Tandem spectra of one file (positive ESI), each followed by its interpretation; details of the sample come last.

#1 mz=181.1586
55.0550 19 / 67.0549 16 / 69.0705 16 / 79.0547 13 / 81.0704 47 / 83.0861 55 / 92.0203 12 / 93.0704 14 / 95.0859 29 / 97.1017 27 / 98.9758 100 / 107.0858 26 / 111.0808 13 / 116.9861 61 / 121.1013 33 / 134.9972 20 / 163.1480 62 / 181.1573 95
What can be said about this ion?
Precursor loses H2O to 163.1480. By mass alone: 121.1013 C9H13+, 111.0808 C7H11O+, 107.0858 C8H11+, 97.1017 C7H13+, 95.0859 C7H11+, 93.0704 C7H9+, 83.0861 C6H11+, 81.0704 C6H9+, 79.0547 C6H7+, 69.0705 C5H9+, 67.0549 C5H7+. It comes off at 5.7 min.

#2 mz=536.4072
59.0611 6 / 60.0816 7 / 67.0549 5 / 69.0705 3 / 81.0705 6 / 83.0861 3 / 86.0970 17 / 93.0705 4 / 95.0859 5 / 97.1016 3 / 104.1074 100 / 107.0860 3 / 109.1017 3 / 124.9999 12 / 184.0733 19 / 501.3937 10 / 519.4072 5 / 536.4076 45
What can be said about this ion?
Likely the lipid LPC O-20:1 (C28H58NO6P, [M+H]+). Estimated probability 0.83. It comes off at 5.8 min.
Annotated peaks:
60.0816 C3H10N+
67.0549 C5H7+
81.0705 C6H9+
86.0970 C5H12N+
95.0859 C7H11+
104.1074 C5H14NO+
124.9999 C2H6O4P+
184.0733 C5H15NO4P+
536.4076 precursor

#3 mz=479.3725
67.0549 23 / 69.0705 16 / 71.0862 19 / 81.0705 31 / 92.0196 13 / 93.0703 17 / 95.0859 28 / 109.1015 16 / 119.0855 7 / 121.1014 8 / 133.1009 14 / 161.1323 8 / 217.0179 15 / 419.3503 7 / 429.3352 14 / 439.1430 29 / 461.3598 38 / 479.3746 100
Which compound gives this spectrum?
Tentative composition C29H51O5+. This ion alone may not settle the call. Estimated probability 0.58. It comes off at 5.8 min.
Annotated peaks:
67.0549 C5H7+
69.0705 C5H9+
71.0862 C5H11+
81.0705 C6H9+
93.0703 C7H9+
95.0859 C7H11+
109.1015 C8H13+
119.0855 C9H11+
121.1014 C9H13+
133.1009 C10H13+
161.1323 C12H17+
479.3746 precursor

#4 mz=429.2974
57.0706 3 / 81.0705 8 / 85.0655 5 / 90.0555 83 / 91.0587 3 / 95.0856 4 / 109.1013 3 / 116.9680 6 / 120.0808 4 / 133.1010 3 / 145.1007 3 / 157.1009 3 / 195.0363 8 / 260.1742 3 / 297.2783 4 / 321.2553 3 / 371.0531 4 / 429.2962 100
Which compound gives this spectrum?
By mass alone: 90.0555 C3H8NO2+, 85.0655 C5H9O+, 81.0705 C6H9+. It comes off at 5.8 min.

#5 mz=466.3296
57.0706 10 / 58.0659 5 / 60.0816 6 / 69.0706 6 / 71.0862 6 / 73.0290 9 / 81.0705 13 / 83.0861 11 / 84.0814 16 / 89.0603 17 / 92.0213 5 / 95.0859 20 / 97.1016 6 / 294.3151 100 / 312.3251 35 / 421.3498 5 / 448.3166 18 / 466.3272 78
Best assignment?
By mass alone: 97.1016 C7H13+, 95.0859 C7H11+, 89.0603 C4H9O2+, 84.0814 C5H10N+, 83.0861 C6H11+, 81.0705 C6H9+, 73.0290 C3H5O2+, 71.0862 C5H11+, 69.0706 C5H9+. It comes off at 5.6 min.

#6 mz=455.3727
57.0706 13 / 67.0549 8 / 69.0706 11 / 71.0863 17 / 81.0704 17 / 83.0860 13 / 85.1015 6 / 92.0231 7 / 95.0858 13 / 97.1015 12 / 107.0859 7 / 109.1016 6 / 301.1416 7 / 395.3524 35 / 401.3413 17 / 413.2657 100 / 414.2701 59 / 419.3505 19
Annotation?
Precursor loses 3 H2O to 401.3413, C2H4O2 to 395.3524. By mass alone: 109.1016 C8H13+, 107.0859 C8H11+, 97.1015 C7H13+, 95.0858 C7H11+, 85.1015 C6H13+, 83.0860 C6H11+, 81.0704 C6H9+, 71.0863 C5H11+, 69.0706 C5H9+, 67.0549 C5H7+. It comes off at 5.6 min.

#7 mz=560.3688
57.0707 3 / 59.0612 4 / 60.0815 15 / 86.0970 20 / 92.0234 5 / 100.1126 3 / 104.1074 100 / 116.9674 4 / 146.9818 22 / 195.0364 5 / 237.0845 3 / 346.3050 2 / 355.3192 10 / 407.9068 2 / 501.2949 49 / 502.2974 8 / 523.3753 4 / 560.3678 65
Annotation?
Likely the lipid LPC 19:0 (C27H56NO7P, [M+Na]+). Estimated probability 0.88. It comes off at 5.6 min.
Annotated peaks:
60.0815 C3H10N+
86.0970 C5H12N+
104.1074 C5H14NO+
146.9818 C2H5NaO4P+
560.3678 precursor

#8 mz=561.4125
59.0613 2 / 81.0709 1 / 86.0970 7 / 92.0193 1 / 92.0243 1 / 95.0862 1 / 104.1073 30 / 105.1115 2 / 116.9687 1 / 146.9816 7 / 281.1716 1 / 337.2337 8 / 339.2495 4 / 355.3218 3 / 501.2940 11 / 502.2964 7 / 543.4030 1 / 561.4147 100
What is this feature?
By mass alone: 104.1073 C5H14NO+, 86.0970 C5H12N+. It comes off at 5.7 min.

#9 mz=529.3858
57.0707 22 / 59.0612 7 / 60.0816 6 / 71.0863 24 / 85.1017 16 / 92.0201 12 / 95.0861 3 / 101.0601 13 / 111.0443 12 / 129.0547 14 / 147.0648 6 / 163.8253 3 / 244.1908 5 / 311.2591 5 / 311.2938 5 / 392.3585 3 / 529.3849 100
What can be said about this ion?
By mass alone: 129.0547 C6H9O3+, 111.0443 C6H7O2+, 101.0601 C5H9O2+, 95.0861 C7H11+, 85.1017 C6H13+. It comes off at 5.9 min.

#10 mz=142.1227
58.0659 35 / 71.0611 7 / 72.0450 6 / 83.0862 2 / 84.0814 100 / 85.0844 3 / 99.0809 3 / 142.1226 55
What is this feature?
Likely formula C8H15NO ([M+H]+, ion C8H16NO+). Estimated probability 0.72. It comes off at 5.8 min.
Annotated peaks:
58.0659 C3H8N+ loss of C5H8O
72.0450 C3H6NO+ loss of C5H10
84.0814 C5H10N+ loss of C3H6O
142.1226 precursor

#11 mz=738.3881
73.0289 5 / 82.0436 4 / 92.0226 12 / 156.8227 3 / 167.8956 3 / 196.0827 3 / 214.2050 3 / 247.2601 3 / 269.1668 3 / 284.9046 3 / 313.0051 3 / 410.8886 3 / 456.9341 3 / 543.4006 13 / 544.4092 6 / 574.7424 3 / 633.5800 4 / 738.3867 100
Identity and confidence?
Tentatively Antioxidant TH-1790, Cc1cc(C(C)(C)C)c(O)c(C)c1Cn1c(=O)n(Cc2c(C)cc(C(C)(C)C)c(O)c2C)c(=O)n(Cc2c(C)cc(C(C)(C)C)c(O)c2C)c1=O (C42H57N3O6, [M+K]+). This ion alone may not settle the call. Estimated probability 0.64. It comes off at 5.6 min.
Annotated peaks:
73.0289 C3H5O2+
196.0827 C6H14NO6+
269.1668 C17H26K+
543.4006 C41H51+ loss of CH6KN3O6
544.4092 C41H52+•
738.3867 precursor

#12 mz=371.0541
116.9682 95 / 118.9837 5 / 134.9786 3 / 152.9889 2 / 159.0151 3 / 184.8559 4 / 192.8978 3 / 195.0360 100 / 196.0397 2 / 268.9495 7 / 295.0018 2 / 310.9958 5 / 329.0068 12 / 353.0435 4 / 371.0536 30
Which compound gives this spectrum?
Likely metal adduct ion. Estimated probability 0.78. It comes off at 5.8 min.

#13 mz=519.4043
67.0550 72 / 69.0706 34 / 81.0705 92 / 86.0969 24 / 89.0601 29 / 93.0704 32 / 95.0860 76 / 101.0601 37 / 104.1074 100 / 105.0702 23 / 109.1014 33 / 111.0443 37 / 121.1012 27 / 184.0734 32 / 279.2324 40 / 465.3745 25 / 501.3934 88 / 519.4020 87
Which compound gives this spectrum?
Precursor loses 3 H2O to 465.3745. By mass alone: 121.1012 C9H13+, 111.0443 C6H7O2+, 109.1014 C8H13+, 105.0702 C8H9+, 104.1074 C5H14NO+, 101.0601 C5H9O2+, 95.0860 C7H11+, 93.0704 C7H9+, 89.0601 C4H9O2+, 86.0969 C5H12N+, 81.0705 C6H9+, 69.0706 C5H9+, 67.0550 C5H7+. It comes off at 5.7 min.

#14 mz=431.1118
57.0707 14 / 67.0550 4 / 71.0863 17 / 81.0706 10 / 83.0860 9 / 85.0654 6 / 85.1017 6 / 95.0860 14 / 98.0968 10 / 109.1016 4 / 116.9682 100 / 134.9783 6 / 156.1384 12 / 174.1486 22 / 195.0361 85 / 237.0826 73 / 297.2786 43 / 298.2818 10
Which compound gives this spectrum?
By mass alone: 156.1384 C9H18NO+, 98.0968 C6H12N+, 95.0860 C7H11+, 85.1017 C6H13+, 85.0654 C5H9O+, 83.0860 C6H11+, 81.0706 C6H9+, 71.0863 C5H11+. It comes off at 5.8 min.

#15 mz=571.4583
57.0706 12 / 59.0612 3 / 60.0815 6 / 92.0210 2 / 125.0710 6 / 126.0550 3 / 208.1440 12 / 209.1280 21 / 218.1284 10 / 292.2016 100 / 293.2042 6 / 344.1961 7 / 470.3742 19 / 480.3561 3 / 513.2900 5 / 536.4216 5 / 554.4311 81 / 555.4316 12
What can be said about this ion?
Tentative composition C34H59N4O3+. It comes off at 5.9 min.

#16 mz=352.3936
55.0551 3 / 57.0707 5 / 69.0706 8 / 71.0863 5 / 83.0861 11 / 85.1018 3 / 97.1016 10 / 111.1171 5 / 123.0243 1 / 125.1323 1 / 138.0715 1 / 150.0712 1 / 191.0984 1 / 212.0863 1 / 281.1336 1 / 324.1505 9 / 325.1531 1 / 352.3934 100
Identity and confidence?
Tentative composition C24H50N+. Estimated probability 0.61. It comes off at 5.8 min.
Annotated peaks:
55.0551 C4H7+
57.0707 C4H9+
69.0706 C5H9+
71.0863 C5H11+
83.0861 C6H11+
85.1018 C6H13+
97.1016 C7H13+
111.1171 C8H15+
125.1323 C9H17+
352.3934 precursor

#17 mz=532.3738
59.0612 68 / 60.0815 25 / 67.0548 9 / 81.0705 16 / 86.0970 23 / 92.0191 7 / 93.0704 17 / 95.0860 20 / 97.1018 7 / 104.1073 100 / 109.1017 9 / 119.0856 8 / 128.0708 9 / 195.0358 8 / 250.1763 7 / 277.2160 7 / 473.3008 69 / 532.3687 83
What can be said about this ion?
Precursor loses C3H9N to 473.3008. By mass alone: 128.0708 C6H10NO2+, 119.0856 C9H11+, 109.1017 C8H13+, 104.1073 C5H14NO+, 97.1018 C7H13+, 95.0860 C7H11+, 93.0704 C7H9+, 86.0970 C5H12N+, 81.0705 C6H9+, 67.0548 C5H7+, 60.0815 C3H10N+. It comes off at 5.8 min.

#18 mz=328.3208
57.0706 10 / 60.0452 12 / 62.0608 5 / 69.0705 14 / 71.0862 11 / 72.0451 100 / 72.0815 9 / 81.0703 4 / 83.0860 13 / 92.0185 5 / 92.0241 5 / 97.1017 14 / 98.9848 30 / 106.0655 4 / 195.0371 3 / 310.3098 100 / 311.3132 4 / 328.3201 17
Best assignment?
Likely formula C20H41NO2 ([M+H]+, ion C20H42NO2+). Estimated probability 0.95. It comes off at 5.8 min.
Annotated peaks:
57.0706 C4H9+
60.0452 C2H6NO+
62.0608 C2H8NO+
69.0705 C5H9+
71.0862 C5H11+
72.0451 C3H6NO+
72.0815 C4H10N+
83.0860 C6H11+
97.1017 C7H13+
328.3201 precursor

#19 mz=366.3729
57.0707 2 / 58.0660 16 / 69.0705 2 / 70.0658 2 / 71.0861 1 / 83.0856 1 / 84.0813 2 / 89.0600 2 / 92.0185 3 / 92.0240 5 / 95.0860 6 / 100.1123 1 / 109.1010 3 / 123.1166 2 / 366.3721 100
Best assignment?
Likely formula C24H47NO ([M+H]+, ion C24H48NO+). Estimated probability 0.83. It comes off at 5.6 min.
Annotated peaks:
57.0707 C4H9+
58.0660 C3H8N+
69.0705 C5H9+
70.0658 C4H8N+
71.0861 C5H11+
83.0856 C6H11+
84.0813 C5H10N+
95.0860 C7H11+
100.1123 C6H14N+
109.1010 C8H13+
123.1166 C9H15+
366.3721 precursor

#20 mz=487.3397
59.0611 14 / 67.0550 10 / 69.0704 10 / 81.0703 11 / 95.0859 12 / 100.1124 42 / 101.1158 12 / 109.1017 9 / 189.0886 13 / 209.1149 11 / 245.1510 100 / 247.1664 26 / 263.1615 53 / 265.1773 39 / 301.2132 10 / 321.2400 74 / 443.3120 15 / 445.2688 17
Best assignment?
By mass alone: 109.1017 C8H13+, 100.1124 C6H14N+, 95.0859 C7H11+, 81.0703 C6H9+, 69.0704 C5H9+, 59.0611 C2H7N2+. It comes off at 5.7 min.

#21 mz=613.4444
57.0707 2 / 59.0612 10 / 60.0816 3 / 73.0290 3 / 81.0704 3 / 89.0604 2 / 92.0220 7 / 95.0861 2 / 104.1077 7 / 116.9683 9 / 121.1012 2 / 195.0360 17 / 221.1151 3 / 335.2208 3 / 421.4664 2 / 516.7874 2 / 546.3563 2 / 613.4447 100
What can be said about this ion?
Tentative composition C36H62NaO6+. This ion alone may not settle the call. It comes off at 5.8 min.

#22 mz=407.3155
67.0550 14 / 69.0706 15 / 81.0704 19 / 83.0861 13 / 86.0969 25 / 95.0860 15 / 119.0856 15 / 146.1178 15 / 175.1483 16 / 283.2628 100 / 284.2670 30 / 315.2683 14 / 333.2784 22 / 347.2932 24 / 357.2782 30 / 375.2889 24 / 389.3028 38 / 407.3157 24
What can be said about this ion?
By mass alone: 146.1178 C7H16NO2+, 119.0856 C9H11+, 95.0860 C7H11+, 86.0969 C5H12N+, 83.0861 C6H11+, 81.0704 C6H9+, 69.0706 C5H9+, 67.0550 C5H7+. It comes off at 5.8 min.

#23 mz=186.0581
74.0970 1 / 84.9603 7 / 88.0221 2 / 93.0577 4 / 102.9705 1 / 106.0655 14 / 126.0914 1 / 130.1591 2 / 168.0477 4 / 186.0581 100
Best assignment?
Tentative composition C8H12NO2S+. Estimated probability 0.62. It comes off at 5.8 min.
Annotated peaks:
88.0221 C3H6NS+ loss of C5H6O2
93.0577 C6H7N+•
106.0655 C7H8N+ loss of CH4O2S
126.0914 C7H12NO+ loss of COS
168.0477 C8H10NOS+ loss of H2O
186.0581 precursor

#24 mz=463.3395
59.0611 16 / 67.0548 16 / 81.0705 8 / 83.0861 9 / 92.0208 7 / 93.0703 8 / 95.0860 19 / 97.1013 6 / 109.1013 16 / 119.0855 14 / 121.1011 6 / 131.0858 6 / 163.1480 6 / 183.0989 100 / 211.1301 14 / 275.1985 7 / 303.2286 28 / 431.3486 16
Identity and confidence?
By mass alone: 131.0858 C10H11+, 121.1011 C9H13+, 119.0855 C9H11+, 109.1013 C8H13+, 97.1013 C7H13+, 95.0860 C7H11+, 93.0703 C7H9+, 83.0861 C6H11+, 81.0705 C6H9+, 67.0548 C5H7+. It comes off at 5.7 min.

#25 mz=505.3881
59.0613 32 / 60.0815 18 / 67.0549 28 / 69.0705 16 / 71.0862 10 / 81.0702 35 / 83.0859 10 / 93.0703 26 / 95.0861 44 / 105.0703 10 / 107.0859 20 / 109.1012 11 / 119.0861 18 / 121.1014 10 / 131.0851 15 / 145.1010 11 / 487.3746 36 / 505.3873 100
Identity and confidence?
By mass alone: 121.1014 C9H13+, 119.0861 C9H11+, 109.1012 C8H13+, 107.0859 C8H11+, 105.0703 C8H9+, 95.0861 C7H11+, 93.0703 C7H9+, 83.0859 C6H11+, 81.0702 C6H9+, 71.0862 C5H11+, 69.0705 C5H9+, 67.0549 C5H7+, 60.0815 C3H10N+. It comes off at 5.8 min.

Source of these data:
Species: Homo sapiens
MS platform: Q-Exactive MS
Study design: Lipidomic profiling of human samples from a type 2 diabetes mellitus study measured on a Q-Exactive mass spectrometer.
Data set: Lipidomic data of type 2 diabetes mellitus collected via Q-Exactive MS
